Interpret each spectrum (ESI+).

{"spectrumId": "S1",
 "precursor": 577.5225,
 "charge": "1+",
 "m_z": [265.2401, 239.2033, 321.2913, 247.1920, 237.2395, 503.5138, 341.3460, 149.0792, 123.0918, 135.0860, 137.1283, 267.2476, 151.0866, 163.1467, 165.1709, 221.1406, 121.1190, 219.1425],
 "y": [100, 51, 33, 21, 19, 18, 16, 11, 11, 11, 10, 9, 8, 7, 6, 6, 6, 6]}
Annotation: Ion formula probably C37H69O4+. A better scan would help confirm this. Some main peaks are unassigned, so the spectrum may be mixed. Observed at 1038 s.

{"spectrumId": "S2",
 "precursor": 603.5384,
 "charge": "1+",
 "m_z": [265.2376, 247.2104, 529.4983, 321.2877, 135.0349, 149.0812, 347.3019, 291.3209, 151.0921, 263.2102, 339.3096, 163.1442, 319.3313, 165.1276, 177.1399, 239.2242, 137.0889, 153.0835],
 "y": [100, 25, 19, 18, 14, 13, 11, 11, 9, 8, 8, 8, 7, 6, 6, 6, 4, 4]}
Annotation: Ion formula probably C39H71O4+. Some main peaks are unassigned, so the spectrum may be mixed. Observed at 1041 s.

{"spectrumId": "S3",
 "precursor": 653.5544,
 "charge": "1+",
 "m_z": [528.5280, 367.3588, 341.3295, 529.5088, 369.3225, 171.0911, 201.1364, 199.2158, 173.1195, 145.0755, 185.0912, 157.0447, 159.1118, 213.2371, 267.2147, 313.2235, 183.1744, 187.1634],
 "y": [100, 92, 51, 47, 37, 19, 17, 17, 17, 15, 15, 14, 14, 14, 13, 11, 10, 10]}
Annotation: The ion is C43H73O4+. A better scan would help confirm this. Some main peaks are unassigned, so the spectrum may be mixed. Observed at 1044 s.

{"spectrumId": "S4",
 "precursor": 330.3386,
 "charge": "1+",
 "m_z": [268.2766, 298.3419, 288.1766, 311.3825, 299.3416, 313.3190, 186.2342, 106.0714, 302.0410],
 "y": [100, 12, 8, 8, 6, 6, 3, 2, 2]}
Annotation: The ion is C20H44NO2+. Observed at 1044 s.

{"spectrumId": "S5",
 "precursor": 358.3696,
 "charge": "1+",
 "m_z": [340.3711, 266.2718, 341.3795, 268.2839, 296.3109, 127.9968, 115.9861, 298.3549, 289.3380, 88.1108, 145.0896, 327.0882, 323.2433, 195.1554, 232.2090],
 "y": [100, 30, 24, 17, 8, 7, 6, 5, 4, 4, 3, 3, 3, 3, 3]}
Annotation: The ion is C22H48NO2+. A better scan would help confirm this. Some main peaks are unassigned, so the spectrum may be mixed. Observed at 1046 s.

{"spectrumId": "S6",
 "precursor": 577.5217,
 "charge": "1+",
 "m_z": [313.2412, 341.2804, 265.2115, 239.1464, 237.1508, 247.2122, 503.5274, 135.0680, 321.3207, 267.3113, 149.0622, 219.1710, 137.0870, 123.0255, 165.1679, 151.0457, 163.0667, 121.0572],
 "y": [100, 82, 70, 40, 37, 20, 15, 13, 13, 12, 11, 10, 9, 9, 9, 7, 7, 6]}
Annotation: The ion is C37H69O4+. A better scan would help confirm this. Some main peaks are unassigned, so the spectrum may be mixed. Observed at 1048 s.

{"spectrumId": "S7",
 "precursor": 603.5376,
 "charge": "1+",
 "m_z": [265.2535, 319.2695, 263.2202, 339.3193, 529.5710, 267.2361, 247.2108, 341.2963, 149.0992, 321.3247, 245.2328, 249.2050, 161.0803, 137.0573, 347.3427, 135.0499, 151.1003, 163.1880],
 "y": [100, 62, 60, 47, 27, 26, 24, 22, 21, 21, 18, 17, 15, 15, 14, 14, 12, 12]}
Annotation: Ion formula probably C39H71O4+. Some main peaks are unassigned, so the spectrum may be mixed. Observed at 1050 s.

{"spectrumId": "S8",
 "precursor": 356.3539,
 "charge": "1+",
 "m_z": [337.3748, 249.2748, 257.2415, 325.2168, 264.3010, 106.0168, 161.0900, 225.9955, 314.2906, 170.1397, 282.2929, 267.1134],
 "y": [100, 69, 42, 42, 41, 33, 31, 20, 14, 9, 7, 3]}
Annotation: Ion formula probably C22H46NO2+. Some main peaks are unassigned, so the spectrum may be mixed. Observed at 1050 s.

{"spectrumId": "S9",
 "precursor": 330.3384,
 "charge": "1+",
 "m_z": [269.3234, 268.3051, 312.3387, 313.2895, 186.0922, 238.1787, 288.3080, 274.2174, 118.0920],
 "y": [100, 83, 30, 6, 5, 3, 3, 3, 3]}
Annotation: The ion is C20H44NO2+. A better scan would help confirm this. Some main peaks are unassigned, so the spectrum may be mixed. Observed at 1055 s.

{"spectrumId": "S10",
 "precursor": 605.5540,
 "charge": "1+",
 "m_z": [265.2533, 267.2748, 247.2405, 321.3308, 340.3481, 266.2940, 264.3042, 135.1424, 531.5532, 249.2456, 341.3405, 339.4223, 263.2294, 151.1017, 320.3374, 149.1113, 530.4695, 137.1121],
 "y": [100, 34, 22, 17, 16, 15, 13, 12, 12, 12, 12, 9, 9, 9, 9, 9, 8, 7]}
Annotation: Ion formula probably C39H73O4+. Observed at 1057 s.

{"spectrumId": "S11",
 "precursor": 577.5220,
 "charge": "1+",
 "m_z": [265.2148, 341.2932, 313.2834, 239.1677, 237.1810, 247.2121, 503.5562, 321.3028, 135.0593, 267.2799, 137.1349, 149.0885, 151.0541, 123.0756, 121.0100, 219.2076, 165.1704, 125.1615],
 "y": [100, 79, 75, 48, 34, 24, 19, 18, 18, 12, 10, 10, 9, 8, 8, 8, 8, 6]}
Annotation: Ion formula probably C37H69O4+. A better scan would help confirm this. Some main peaks are unassigned, so the spectrum may be mixed. Observed at 1057 s.

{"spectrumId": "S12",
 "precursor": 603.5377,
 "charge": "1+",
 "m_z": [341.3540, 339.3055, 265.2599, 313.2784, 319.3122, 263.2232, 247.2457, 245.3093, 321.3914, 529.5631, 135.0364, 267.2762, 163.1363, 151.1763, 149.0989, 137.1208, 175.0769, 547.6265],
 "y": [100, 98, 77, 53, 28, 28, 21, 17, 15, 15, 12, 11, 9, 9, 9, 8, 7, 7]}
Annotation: Ion formula probably C39H71O4+. A better scan would help confirm this. Some main peaks are unassigned, so the spectrum may be mixed. Observed at 1058 s.

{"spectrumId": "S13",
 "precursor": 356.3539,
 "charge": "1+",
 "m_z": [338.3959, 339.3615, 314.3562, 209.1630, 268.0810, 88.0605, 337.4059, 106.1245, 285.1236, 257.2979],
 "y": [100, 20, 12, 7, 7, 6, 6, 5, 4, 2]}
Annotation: Ion formula probably C22H46NO2+. Some main peaks are unassigned, so the spectrum may be mixed. Observed at 1059 s.

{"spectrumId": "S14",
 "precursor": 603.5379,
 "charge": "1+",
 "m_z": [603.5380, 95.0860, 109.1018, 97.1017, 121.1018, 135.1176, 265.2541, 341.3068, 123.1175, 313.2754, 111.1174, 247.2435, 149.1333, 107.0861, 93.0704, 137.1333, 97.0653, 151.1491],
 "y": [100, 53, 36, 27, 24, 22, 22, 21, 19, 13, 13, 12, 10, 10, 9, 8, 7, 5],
 "label": ["C39H71O4+ (precursor)", "C7H11+", "C8H13+", "C7H13+", "C9H13+", "C10H15+", "C18H33O+", "C21H41O3+", "C9H15+", "C19H37O3+", "C8H15+", "C18H31+", "C11H17+", "C8H11+", "C7H9+", "C10H17+", "C6H9O+", "C11H19+"]}
Annotation: Ion C39H71O4+, likely [M+H-H2O]+ of C39H72O5; structure open. Likely class: Glycerolipids. (p = 0.89). Observed at 1067 s.

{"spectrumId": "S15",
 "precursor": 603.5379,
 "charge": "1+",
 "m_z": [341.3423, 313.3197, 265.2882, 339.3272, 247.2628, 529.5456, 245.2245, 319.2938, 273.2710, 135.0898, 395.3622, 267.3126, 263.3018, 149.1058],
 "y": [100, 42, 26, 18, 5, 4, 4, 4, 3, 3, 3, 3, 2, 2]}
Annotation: The ion is C39H71O4+. A better scan would help confirm this. Observed at 1067 s.

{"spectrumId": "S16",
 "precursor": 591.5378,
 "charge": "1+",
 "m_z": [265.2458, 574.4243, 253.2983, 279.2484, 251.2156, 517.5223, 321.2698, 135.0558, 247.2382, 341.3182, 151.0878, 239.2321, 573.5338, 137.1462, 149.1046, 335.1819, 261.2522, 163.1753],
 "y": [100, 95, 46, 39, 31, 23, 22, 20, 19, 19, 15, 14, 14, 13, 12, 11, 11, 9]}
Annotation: Ion formula probably C38H71O4+. A better scan would help confirm this. Some main peaks are unassigned, so the spectrum may be mixed. Observed at 1073 s.

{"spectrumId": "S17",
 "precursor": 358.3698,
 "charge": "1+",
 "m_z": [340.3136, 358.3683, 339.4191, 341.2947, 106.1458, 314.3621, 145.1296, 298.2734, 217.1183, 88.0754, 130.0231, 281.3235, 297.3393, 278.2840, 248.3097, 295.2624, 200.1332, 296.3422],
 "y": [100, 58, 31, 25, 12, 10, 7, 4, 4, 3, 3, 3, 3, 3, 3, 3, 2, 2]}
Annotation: Ion formula probably C22H48NO2+. Observed at 1075 s.

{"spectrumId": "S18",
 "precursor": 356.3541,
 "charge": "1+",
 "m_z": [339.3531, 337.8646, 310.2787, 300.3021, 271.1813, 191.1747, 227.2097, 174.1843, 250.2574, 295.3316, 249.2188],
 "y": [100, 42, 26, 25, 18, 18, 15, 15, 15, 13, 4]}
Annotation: The ion is C22H46NO2+. Some main peaks are unassigned, so the spectrum may be mixed. Observed at 1077 s.

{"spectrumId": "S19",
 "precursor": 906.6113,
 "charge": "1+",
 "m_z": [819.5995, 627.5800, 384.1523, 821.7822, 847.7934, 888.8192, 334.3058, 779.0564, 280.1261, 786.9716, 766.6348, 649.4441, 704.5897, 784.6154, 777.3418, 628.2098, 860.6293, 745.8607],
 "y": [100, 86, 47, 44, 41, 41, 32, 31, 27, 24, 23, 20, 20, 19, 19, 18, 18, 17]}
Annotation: Ion formula probably C47H89NO13P+. Observed at 1077 s.

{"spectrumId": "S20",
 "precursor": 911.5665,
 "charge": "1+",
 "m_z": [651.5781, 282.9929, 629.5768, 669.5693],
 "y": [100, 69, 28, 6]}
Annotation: Ion formula probably C47H85NaO13P+. A better scan would help confirm this. Observed at 1079 s.

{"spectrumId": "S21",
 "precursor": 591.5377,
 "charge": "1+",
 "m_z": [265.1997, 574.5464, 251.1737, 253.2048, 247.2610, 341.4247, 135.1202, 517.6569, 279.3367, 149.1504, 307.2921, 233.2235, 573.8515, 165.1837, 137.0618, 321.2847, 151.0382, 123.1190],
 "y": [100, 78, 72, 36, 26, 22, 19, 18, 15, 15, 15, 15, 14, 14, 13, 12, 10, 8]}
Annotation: Ion formula probably C38H71O4+. Some main peaks are unassigned, so the spectrum may be mixed. Observed at 1081 s.

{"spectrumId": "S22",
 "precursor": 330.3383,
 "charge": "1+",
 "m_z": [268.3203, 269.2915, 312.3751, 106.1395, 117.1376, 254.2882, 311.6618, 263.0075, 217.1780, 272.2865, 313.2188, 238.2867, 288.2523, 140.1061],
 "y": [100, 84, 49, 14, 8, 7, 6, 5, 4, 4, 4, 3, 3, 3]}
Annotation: Ion formula probably C20H44NO2+. A better scan would help confirm this. Some main peaks are unassigned, so the spectrum may be mixed. Observed at 1082 s.

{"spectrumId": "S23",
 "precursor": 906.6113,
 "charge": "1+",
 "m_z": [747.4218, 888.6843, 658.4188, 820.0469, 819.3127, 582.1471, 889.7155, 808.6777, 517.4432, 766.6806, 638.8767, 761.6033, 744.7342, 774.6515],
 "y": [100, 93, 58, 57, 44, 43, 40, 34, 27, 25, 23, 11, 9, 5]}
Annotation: Ion formula probably C47H89NO13P+. Some main peaks are unassigned, so the spectrum may be mixed. Observed at 1085 s.

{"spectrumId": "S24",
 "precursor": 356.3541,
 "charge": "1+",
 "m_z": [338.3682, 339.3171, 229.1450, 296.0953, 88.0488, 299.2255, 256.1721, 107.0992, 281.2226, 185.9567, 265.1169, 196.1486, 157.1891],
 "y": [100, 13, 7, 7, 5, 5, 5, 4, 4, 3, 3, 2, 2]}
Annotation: The ion is C22H46NO2+. Some main peaks are unassigned, so the spectrum may be mixed. Observed at 1086 s.

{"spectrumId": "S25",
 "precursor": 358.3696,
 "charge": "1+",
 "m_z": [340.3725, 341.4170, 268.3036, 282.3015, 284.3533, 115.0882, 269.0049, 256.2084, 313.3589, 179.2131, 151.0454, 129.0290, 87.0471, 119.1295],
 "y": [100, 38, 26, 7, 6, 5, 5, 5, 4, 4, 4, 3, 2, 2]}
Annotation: Ion formula probably C22H48NO2+. Some main peaks are unassigned, so the spectrum may be mixed. Observed at 1088 s.

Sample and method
Organism or sample type: Homo sapiens
Mass spectrometer: LTQ Orbitrap Velos
Study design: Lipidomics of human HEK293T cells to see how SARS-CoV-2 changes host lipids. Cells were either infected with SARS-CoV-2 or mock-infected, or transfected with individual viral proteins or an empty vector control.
This injection: time: 48 h; material: cells; treatment: viral protein NSP4 plasmid; strain: HEK293T
Dataset: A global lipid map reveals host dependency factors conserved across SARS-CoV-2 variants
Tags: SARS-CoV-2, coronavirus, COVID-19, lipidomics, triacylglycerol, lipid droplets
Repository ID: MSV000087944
